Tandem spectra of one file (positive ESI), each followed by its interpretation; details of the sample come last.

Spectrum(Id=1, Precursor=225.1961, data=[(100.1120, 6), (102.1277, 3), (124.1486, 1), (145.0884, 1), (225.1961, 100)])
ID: C13H25N2O+; most likely C13H24N2O as [M+H]+. No structure assigned. RT = 5.1 min Energy setting: 21.
Candidates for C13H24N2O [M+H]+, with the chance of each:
- Dicyclohexylurea, O=C(NC1CCCCC1)NC1CCCCC1 (36%)
- not listed (64%)

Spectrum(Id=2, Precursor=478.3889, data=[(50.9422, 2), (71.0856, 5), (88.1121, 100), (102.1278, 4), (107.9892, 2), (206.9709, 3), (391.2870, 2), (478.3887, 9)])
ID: Best ion formula, uncertain: C29H52NO4+. RT = 5.1 min Energy setting: 21.

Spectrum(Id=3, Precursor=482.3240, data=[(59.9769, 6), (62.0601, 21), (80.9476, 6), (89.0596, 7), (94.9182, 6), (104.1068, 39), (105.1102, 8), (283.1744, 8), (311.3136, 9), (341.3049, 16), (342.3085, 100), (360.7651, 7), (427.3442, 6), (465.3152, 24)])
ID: Neutral losses: C2H8NO4P to 341.3049. Best ion formula, uncertain: C23H49NO7P+. RT = 5.1 min Energy setting: 21.

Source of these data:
Organism: Homo sapiens; human cytomegalovirus
Instrument: Thermo Orbitrap Exploris 240
Study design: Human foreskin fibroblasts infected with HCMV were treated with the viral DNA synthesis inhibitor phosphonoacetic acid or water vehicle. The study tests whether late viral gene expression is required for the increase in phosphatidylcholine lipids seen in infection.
Time: 72 hours post infection
Treatment: HCMV infection with vehicle (water)
Method: positive mode, reversed phase C18
Material: cultured primary fibroblast cells
Strain: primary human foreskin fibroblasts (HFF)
Dataset: Measuring PC lipids in HCMV infected fibroblasts treated with phosphonoacetic acid (PAA).
